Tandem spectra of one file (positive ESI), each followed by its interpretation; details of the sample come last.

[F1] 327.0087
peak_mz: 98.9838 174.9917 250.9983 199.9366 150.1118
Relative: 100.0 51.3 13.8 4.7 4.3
Tentative composition C9H19Cl3O4P+.
Structure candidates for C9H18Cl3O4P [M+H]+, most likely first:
  Tris(2-chloropropyl) phosphate, CC(Cl)COP(=O)(OCC(C)Cl)OCC(C)Cl (0.39)
  Tris(1-chloro-2-propyl)phosphate, CC(CCl)OP(=O)(OC(C)CCl)OC(C)CCl (0.17)
  bis(1-chloropropan-2-yl) 2-chloropropyl phosphate, CC(Cl)COP(=O)(OC(C)CCl)OC(C)CCl (0.06)
  1-chloropropan-2-yl bis(2-chloropropyl) phosphate, CC(Cl)COP(=O)(OCC(C)Cl)OC(C)CCl (0.04)
  Tris(3-chloropropyl) phosphate, O=P(OCCCCl)(OCCCCl)OCCCCl (0.04)
  something else (0.30)
Annotated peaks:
  250.9983 = C6H14Cl2O4P+

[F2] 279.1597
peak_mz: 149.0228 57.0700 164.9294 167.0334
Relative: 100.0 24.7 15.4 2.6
Tentatively Dibutyl phthalate, CCCCOC(=O)c1ccccc1C(=O)OCCCC or a related isomer (C16H22O4, [M+H]+).
Structure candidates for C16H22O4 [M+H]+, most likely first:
  Dibutyl phthalate, CCCCOC(=O)c1ccccc1C(=O)OCCCC (0.55)
  Diisobutyl phthalate, CC(C)COC(=O)c1ccccc1C(=O)OCC(C)C (0.11)
  something else (0.34)
Annotated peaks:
  57.0700 = C4H9+
  149.0228 = C8H5O3+

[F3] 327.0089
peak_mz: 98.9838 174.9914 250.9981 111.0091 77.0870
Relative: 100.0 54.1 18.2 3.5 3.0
Tentative composition C9H19Cl3O4P+.
Structure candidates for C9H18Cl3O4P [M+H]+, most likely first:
  Tris(2-chloropropyl) phosphate, CC(Cl)COP(=O)(OCC(C)Cl)OCC(C)Cl (0.39)
  Tris(1-chloro-2-propyl)phosphate, CC(CCl)OP(=O)(OC(C)CCl)OC(C)CCl (0.17)
  bis(1-chloropropan-2-yl) 2-chloropropyl phosphate, CC(Cl)COP(=O)(OC(C)CCl)OC(C)CCl (0.06)
  1-chloropropan-2-yl bis(2-chloropropyl) phosphate, CC(Cl)COP(=O)(OCC(C)Cl)OC(C)CCl (0.04)
  Tris(3-chloropropyl) phosphate, O=P(OCCCCl)(OCCCCl)OCCCCl (0.04)
  something else (0.30)

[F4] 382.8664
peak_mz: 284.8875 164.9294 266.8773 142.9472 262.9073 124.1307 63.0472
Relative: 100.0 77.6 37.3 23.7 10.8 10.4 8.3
Reads as inorganic or metal-containing ion.

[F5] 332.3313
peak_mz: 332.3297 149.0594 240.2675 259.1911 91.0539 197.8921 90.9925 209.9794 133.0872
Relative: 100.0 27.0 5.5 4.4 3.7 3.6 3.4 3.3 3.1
The ion is C23H42N+.

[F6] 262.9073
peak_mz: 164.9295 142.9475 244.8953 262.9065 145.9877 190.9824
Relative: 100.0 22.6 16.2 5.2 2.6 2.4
Reads as inorganic or metal-containing ion.

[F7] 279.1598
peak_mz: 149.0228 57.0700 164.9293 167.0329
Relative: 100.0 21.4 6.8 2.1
Tentatively Dibutyl phthalate, CCCCOC(=O)c1ccccc1C(=O)OCCCC or a related isomer (C16H22O4, [M+H]+).
Structure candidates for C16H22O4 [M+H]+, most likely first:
  Dibutyl phthalate, CCCCOC(=O)c1ccccc1C(=O)OCCCC (0.55)
  Diisobutyl phthalate, CC(C)COC(=O)c1ccccc1C(=O)OCC(C)C (0.11)
  something else (0.34)
Annotated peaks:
  57.0700 = C4H9+
  149.0228 = C8H5O3+

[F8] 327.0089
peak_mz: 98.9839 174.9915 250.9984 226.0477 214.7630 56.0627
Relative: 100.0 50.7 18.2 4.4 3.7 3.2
Tentative composition C9H19Cl3O4P+.
Structure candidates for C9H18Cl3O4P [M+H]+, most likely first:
  Tris(2-chloropropyl) phosphate, CC(Cl)COP(=O)(OCC(C)Cl)OCC(C)Cl (0.39)
  Tris(1-chloro-2-propyl)phosphate, CC(CCl)OP(=O)(OC(C)CCl)OC(C)CCl (0.17)
  bis(1-chloropropan-2-yl) 2-chloropropyl phosphate, CC(Cl)COP(=O)(OC(C)CCl)OC(C)CCl (0.06)
  1-chloropropan-2-yl bis(2-chloropropyl) phosphate, CC(Cl)COP(=O)(OCC(C)Cl)OC(C)CCl (0.04)
  Tris(3-chloropropyl) phosphate, O=P(OCCCCl)(OCCCCl)OCCCCl (0.04)
  something else (0.30)
Annotated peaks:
  250.9984 = C6H14Cl2O4P+

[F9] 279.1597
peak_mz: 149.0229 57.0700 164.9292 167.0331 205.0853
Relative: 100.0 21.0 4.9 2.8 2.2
Tentatively Dibutyl phthalate, CCCCOC(=O)c1ccccc1C(=O)OCCCC or a related isomer (C16H22O4, [M+H]+).
Structure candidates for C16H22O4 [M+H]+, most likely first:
  Dibutyl phthalate, CCCCOC(=O)c1ccccc1C(=O)OCCCC (0.55)
  Diisobutyl phthalate, CC(C)COC(=O)c1ccccc1C(=O)OCC(C)C (0.11)
  something else (0.34)
Annotated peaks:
  57.0700 = C4H9+
  149.0229 = C8H5O3+

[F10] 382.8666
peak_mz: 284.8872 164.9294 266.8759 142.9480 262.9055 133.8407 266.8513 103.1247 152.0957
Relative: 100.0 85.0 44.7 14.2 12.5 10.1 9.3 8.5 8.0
Reads as inorganic or metal-containing ion.

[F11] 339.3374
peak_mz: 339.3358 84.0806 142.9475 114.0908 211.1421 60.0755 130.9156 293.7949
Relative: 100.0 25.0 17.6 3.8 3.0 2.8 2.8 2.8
Unknown.

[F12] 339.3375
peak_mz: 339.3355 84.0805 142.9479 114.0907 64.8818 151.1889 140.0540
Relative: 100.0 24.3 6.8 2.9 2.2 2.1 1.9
Tentative composition C21H43N2O+.
Annotated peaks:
  84.0805 = C5H10N+
  114.0907 = C6H12NO+
  339.3355 = precursor

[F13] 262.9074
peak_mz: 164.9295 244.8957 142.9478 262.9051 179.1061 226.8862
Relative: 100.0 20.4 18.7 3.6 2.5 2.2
Reads as inorganic or metal-containing ion.

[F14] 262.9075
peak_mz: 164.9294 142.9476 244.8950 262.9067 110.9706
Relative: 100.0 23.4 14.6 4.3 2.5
Reads as inorganic or metal-containing ion.

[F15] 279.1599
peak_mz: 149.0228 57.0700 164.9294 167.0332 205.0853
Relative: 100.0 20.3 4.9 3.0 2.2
Tentatively Dibutyl phthalate, CCCCOC(=O)c1ccccc1C(=O)OCCCC or a related isomer (C16H22O4, [M+H]+). Class: Benzene and substituted derivatives.
Structure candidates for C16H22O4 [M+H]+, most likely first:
  Dibutyl phthalate, CCCCOC(=O)c1ccccc1C(=O)OCCCC (0.55)
  Diisobutyl phthalate, CC(C)COC(=O)c1ccccc1C(=O)OCC(C)C (0.11)
  something else (0.34)
Annotated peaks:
  57.0700 = C4H9+
  149.0228 = C8H5O3+

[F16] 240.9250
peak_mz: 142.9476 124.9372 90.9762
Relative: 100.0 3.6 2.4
Reads as salt cluster ion (C2H5O6PNa2K+).

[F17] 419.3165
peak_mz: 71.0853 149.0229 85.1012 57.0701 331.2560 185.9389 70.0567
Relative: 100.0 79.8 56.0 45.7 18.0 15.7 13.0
Candidate ion formulas, none certain: C26H43O4+, score 0.52. Top candidate: [M+H]+ of C26H42O4. If C26H43O4+: peaks explained: 149.0229 C8H5O3+, 85.1012 C6H13+, 71.0853 C5H11+, 57.0701 C4H9+.

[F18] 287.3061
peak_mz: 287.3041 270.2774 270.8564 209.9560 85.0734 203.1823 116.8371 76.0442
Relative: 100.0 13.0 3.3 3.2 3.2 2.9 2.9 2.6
Candidate ion formulas, none certain: C17H39N2O+, score 0.58. Top candidate: [M+H]+ of C17H38N2O.

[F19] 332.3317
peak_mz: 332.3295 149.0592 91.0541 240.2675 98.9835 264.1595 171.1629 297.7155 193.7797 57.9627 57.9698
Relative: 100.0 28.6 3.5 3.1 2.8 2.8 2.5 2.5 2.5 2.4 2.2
Tentative composition C23H42N+.

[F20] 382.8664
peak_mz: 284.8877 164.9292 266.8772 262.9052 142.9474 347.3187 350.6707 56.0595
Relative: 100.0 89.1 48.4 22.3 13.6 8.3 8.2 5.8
Reads as inorganic or metal-containing ion.

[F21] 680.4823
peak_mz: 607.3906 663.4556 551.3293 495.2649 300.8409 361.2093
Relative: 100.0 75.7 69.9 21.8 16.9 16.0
[M+NH4]+ of C42H63O4P, probably Tris(2,4-di-tert-butylphenyl)phosphate, CC(C)(C)c1ccc(OP(=O)(Oc2ccc(C(C)(C)C)cc2C(C)(C)C)Oc2ccc(C(C)(C)C)cc2C(C)(C)C)c(C(C)(C)C)c1.

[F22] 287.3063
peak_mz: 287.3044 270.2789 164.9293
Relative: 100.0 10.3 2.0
Tentative composition C17H39N2O+. This scan alone may not settle the call.
Annotated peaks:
  270.2789 = C17H36NO+
  287.3044 = precursor

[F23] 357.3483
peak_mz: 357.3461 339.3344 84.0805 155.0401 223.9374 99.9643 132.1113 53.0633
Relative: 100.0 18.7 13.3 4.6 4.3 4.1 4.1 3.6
Tentative composition C21H45N2O2+. This scan alone may not settle the call.
Annotated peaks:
  84.0805 = C5H10N+
  339.3344 = C21H43N2O+
  357.3461 = precursor

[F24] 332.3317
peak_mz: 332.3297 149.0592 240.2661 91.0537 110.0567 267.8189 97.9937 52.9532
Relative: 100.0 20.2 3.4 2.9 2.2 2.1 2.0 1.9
Tentative composition C23H42N+. This scan alone may not settle the call.

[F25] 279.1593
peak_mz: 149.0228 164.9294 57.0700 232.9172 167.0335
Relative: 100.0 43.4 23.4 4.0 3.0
Tentatively Dibutyl phthalate, CCCCOC(=O)c1ccccc1C(=O)OCCCC or a related isomer (C16H22O4, [M+H]+).
Structure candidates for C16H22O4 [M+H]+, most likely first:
  Dibutyl phthalate, CCCCOC(=O)c1ccccc1C(=O)OCCCC (0.51)
  Diisobutyl phthalate, CC(C)COC(=O)c1ccccc1C(=O)OCC(C)C (0.15)
  something else (0.34)
Annotated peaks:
  57.0700 = C4H9+
  149.0228 = C8H5O3+

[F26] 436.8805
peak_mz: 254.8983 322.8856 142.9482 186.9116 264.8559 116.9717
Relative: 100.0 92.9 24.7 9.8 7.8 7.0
Reads as inorganic or metal-containing ion.

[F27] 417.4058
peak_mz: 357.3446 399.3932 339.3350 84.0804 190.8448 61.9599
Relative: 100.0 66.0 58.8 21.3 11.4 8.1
Neutral losses: H2O to 399.3932.

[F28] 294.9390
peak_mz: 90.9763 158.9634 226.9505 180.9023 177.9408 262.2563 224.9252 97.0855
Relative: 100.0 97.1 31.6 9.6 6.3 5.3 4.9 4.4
Reads as inorganic or metal-containing ion.

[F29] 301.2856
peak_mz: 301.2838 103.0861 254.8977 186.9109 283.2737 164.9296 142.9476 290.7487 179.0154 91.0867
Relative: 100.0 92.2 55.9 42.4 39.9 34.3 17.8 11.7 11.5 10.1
Neutral losses: H2O to 283.2737.

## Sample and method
Source: Homo sapiens
MS platform: Thermo Q Exactive Orbitrap
Study design: Lipidomics of CWR22res prostate cancer cells comparing empty-vector control with THEM6 overexpression. Part of a study of how THEM6 shapes lipid remodelling, especially ether lipids, in castration-resistant prostate cancer. Each line was run in three biological replicates with three injection sets.
Material: prostate cancer cells
Genotype: THEM6 overexpression
Extract: butanol-methanol 1:1
Strain: CWR22res
Sample: condition: CWR22res_T6_OE
Title: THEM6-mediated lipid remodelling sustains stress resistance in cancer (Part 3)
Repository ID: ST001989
